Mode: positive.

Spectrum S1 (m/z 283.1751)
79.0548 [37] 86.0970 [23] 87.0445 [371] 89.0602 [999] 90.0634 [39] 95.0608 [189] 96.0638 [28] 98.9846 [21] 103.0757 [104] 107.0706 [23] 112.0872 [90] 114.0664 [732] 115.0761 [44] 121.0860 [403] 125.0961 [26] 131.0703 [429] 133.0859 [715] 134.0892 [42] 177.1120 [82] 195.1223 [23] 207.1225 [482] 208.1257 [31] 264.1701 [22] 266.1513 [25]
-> Peaks explained: 207.1225 C9H19O5+, 131.0703 C6H11O3+, 121.0860 C5H13O3+, 89.0602 C4H9O2+. Best ion formula, uncertain: C12H27O7+. Likely class: Organooxygen compounds. May be an in-source fragment. (p = 0.89). Retention time: 1.9 min.

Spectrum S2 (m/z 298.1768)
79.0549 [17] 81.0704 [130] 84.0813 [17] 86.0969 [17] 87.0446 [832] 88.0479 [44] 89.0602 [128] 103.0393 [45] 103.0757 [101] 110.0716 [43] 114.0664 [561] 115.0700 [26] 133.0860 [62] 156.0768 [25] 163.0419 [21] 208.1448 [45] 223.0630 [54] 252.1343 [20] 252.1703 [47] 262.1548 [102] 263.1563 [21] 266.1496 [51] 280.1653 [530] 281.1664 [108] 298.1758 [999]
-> Candidate ion formulas, none certain: C14H24N3O4+ (83% of fragment height). If right, neutral C14H23N3O4, [M+H]+. If C14H24N3O4+: assigned ions: 114.0664 C4H8N3O+, 87.0446 C4H7O2+. Retention time: 2.0 min.

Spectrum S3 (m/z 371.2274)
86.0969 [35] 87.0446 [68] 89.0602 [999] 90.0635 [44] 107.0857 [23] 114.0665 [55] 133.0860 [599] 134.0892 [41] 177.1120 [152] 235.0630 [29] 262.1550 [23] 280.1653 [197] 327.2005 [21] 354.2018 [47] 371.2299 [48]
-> Main product ions: 177.1120 C8H17O4+, 89.0602 C4H9O2+, 87.0446 C4H7O2+. [M+H]+ of C16H34O9, probably Octaethylene glycol, OCCOCCOCCOCCOCCOCCOCCOCCO. Likely class: Organooxygen compounds. (p = 0.75). Retention time: 2.1 min.
Structure candidates for C16H34O9 [M+H]+, most likely first: 0.75 Octaethylene glycol, OCCOCCOCCOCCOCCOCCOCCOCCO; 0.25 none of these

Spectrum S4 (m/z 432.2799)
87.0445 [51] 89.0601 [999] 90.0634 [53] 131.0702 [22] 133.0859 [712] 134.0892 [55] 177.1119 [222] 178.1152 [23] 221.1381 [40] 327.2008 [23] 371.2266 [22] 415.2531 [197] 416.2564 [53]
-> Precursor loses NH3 to 415.2531. Peaks explained: 177.1119 C8H17O4+, 89.0601 C4H9O2+. [M+NH4]+ of C18H38O10, probably Nonaethylene glycol, OCCOCCOCCOCCOCCOCCOCCOCCOCCO. Likely class: Organooxygen compounds. (p = 0.88). Retention time: 2.1 min.
Structure candidates for C18H38O10 [M+NH4]+, most likely first: 0.88 Nonaethylene glycol, OCCOCCOCCOCCOCCOCCOCCOCCOCCO; 0.12 none of these

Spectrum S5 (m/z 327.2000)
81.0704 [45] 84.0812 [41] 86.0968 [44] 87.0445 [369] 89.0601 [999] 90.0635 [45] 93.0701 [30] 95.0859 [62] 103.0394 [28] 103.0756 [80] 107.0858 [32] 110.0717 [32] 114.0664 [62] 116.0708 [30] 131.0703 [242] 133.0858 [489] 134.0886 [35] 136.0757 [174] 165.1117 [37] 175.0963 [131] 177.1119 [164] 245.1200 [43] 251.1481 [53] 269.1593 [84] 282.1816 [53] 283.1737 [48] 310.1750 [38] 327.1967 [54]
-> Fragments: 131.0703 C6H11O3+, 89.0601 C4H9O2+, 87.0445 C4H7O2+. [M+H]+ of C14H30O8; best candidate, uncertain: heptaethylene glycol, OCCOCCOCCOCCOCCOCCOCCO. Likely class: Organooxygen compounds. (p = 0.58). Retention time: 2.1 min.
Structure candidates for C14H30O8 [M+H]+, most likely first: 0.58 heptaethylene glycol, OCCOCCOCCOCCOCCOCCOCCO; 0.42 none of these

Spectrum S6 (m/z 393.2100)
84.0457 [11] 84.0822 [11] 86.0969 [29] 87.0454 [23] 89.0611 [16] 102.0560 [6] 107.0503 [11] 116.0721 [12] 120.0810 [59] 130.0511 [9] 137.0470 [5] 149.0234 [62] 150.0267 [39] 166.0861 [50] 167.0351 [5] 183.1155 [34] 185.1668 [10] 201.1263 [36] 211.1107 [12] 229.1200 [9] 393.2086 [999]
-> Low-mass fragments fit 120.0810 C8H10N+, 102.0560 C4H8NO2+, 86.0969 C5H12N+. Possible markers: 120.0810 (phenylalanine immonium), 86.0969 (leucine or isoleucine immonium). Retention time: 2.1 min.

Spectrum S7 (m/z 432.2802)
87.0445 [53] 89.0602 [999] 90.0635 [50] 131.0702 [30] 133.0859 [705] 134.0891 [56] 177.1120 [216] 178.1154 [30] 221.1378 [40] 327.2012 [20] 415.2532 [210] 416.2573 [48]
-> Precursor loses NH3 to 415.2532. Main product ions: 415.2532 C18H39O10+, 177.1120 C8H17O4+, 89.0602 C4H9O2+. [M+NH4]+ of C18H38O10, probably Nonaethylene glycol, OCCOCCOCCOCCOCCOCCOCCOCCOCCO. Likely class: Organooxygen compounds. (p = 0.88). Retention time: 2.2 min.
Structure candidates for C18H38O10 [M+NH4]+, most likely first: 0.88 Nonaethylene glycol, OCCOCCOCCOCCOCCOCCOCCOCCOCCO; 0.12 none of these

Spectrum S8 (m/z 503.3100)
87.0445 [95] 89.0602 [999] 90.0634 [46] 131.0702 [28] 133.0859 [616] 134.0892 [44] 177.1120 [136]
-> Low-mass fragments fit 89.0602 C4H9O2+, 87.0445 C4H7O2+. Possible markers: 89.0602 (polyethylene glycol unit). Candidate ion formulas, none certain: C28H43N2O6+ (84% of fragment height). Retention time: 2.3 min.

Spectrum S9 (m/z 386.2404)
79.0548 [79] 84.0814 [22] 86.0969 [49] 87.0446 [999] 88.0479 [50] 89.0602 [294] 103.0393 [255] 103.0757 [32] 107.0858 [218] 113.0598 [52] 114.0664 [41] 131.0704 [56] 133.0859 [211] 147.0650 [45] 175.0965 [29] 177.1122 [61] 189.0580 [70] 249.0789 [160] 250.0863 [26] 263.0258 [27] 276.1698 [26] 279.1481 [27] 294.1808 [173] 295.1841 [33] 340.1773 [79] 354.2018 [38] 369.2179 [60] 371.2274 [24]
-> Ion C16H36NO9+, likely [M+NH4]+ of C16H32O9; structure open. This scan alone may not settle the call. (p = 0.86). Retention time: 2.3 min.

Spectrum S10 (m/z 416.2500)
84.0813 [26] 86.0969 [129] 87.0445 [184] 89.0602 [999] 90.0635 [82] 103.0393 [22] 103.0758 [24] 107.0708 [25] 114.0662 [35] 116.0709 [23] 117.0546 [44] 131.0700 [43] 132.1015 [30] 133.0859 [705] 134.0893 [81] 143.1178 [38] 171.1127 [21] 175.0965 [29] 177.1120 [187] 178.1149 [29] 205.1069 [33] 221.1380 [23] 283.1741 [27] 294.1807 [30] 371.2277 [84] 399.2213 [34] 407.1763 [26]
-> Assigned ions: 371.2277 C16H35O9+, 177.1120 C8H17O4+, 131.0700 C6H11O3+, 117.0546 C5H9O3+, 89.0602 C4H9O2+, 87.0445 C4H7O2+. Ion C17H38NO10+, likely [M+NH4]+ of C17H34O10; structure open. (p = 0.90). Retention time: 2.4 min.
Structure candidates for C17H34O10 [M+NH4]+, most likely first: 0.20 O=COCCOCCOCCOCCOCCOCCOCCOCCO (in silico); 0.80 none of these

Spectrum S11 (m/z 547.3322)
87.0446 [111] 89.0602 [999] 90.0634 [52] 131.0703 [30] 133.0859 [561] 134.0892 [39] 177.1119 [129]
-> [M+H]+ of C24H50O13, probably dodecaethylene glycol, OCCOCCOCCOCCOCCOCCOCCOCCOCCOCCOCCOCCO. (p = 0.84). Retention time: 2.4 min.
Structure candidates for C24H50O13 [M+H]+, most likely first: 0.84 dodecaethylene glycol, OCCOCCOCCOCCOCCOCCOCCOCCOCCOCCOCCOCCO; 0.16 none of these

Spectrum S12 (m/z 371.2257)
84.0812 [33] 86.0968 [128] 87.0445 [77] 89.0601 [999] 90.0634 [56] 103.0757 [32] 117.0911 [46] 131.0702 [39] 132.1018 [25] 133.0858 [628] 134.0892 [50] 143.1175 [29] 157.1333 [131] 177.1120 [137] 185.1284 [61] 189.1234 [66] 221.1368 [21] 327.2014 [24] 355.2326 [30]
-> Low-mass fragments fit 89.0601 C4H9O2+, 87.0445 C4H7O2+, 86.0968 C5H12N+. Possible markers: 89.0601 (polyethylene glycol unit). Retention time: 2.4 min.

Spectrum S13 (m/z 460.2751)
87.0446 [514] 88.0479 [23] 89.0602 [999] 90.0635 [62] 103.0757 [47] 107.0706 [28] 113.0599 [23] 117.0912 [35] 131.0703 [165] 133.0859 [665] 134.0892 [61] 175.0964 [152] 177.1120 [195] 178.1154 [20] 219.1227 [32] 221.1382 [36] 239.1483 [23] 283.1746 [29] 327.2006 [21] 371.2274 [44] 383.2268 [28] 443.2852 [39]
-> Assigned ions: 89.0602 C4H9O2+, 87.0446 C4H7O2+. Ion C19H42NO11+, likely [M+NH4]+ of C19H38O11; structure open. (p = 0.73). Retention time: 2.6 min.
Structure candidates for C19H38O11 [M+NH4]+, most likely first: 0.33 O=C(O)CCOCCOCCOCCOCCOCCOCCOCCOCCO; 0.08 COC(=O)COCCOCCOCCOCCOCCOCCOCCOCCO; 0.59 none of these

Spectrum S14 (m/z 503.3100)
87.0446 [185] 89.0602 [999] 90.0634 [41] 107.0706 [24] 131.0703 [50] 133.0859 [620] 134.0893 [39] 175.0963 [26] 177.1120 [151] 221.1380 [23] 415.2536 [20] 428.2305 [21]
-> Low-mass fragments fit 89.0602 C4H9O2+, 87.0446 C4H7O2+. Possible markers: 89.0602 (polyethylene glycol unit). Candidate ion formulas, none certain: C28H43N2O6+ (78% of fragment height). Retention time: 2.6 min.

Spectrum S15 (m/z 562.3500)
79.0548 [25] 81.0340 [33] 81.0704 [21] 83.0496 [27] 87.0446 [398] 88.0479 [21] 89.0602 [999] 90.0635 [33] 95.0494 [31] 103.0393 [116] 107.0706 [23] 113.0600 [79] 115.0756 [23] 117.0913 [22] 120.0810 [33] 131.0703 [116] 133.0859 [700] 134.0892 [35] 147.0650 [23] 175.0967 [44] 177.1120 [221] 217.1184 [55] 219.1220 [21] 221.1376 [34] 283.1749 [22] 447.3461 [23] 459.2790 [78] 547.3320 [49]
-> Low-mass fragments fit 103.0393 C4H7O3+, 89.0602 C4H9O2+, 87.0446 C4H7O2+. Possible markers: 89.0602 (polyethylene glycol unit). Retention time: 2.6 min.

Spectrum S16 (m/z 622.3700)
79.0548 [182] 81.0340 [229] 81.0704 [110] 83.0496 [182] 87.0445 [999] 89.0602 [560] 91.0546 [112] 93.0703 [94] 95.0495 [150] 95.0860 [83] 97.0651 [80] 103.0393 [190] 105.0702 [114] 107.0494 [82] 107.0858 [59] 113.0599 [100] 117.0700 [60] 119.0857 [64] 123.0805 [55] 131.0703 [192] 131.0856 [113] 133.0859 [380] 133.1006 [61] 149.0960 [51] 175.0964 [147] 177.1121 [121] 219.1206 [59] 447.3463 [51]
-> Low-mass fragments fit 89.0602 C4H9O2+, 87.0445 C4H7O2+, 81.0340 C5H5O+. Possible markers: 89.0602 (polyethylene glycol unit). Candidate ion formulas, none certain: C30H57NO10P+ (100% of fragment height). Retention time: 2.6 min.

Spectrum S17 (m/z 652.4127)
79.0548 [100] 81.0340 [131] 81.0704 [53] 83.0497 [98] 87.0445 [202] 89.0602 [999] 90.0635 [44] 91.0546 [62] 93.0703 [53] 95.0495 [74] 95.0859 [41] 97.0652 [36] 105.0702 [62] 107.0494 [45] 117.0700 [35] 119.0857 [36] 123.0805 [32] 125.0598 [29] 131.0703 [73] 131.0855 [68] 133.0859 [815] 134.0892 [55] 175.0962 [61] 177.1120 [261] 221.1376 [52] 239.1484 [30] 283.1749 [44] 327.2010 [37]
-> Peaks explained: 177.1120 C8H17O4+, 89.0602 C4H9O2+, 87.0445 C4H7O2+, 83.0497 C5H7O+, 81.0340 C5H5O+, 79.0548 C6H7+. [M+NH4]+ of C28H58O15, probably HO-PEG14-OH, OCCOCCOCCOCCOCCOCCOCCOCCOCCOCCOCCOCCOCCOCCO. Likely class: Organooxygen compounds. (p = 0.80). Retention time: 2.6 min.
Structure candidates for C28H58O15 [M+NH4]+, most likely first: 0.80 HO-PEG14-OH, OCCOCCOCCOCCOCCOCCOCCOCCOCCOCCOCCOCCOCCOCCO; 0.20 none of these

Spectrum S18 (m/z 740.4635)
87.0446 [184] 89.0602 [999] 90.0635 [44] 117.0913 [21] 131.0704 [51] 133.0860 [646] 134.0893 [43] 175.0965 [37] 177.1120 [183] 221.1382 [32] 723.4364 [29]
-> Peaks explained: 89.0602 C4H9O2+, 87.0446 C4H7O2+. [M+NH4]+ of C32H66O17, probably HO-PEG16-OH, OCCOCCOCCOCCOCCOCCOCCOCCOCCOCCOCCOCCOCCOCCOCCOCCO. (p = 0.84). Retention time: 2.6 min.
Structure candidates for C32H66O17 [M+NH4]+, most likely first: 0.84 HO-PEG16-OH, OCCOCCOCCOCCOCCOCCOCCOCCOCCOCCOCCOCCOCCOCCOCCOCCO; 0.16 none of these

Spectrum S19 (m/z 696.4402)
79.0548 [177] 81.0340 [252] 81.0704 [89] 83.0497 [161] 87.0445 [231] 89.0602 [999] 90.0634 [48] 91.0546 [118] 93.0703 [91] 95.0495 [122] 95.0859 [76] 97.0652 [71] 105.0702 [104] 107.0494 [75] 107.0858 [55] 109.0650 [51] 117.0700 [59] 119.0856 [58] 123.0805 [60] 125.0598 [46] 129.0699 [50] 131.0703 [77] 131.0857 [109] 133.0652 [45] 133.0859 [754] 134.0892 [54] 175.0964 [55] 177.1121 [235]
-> Assigned ions: 177.1121 C8H17O4+, 89.0602 C4H9O2+, 87.0445 C4H7O2+, 83.0497 C5H7O+, 81.0340 C5H5O+, 79.0548 C6H7+. [M+NH4]+ of C30H62O16; best candidate, uncertain: HO-PEG15-OH, OCCOCCOCCOCCOCCOCCOCCOCCOCCOCCOCCOCCOCCOCCOCCO. (p = 0.57). Retention time: 2.7 min.
Structure candidates for C30H62O16 [M+NH4]+, most likely first: 0.57 HO-PEG15-OH, OCCOCCOCCOCCOCCOCCOCCOCCOCCOCCOCCOCCOCCOCCOCCO; 0.43 none of these

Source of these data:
Sample origin: Homo sapiens
Mass spectrometer: Q Exactive
Preparation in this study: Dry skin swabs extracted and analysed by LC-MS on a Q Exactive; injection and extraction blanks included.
Material: skin swab, left hip (dry swab)
Time: 14 days since placement
Clinical group: post rupture
Dataset: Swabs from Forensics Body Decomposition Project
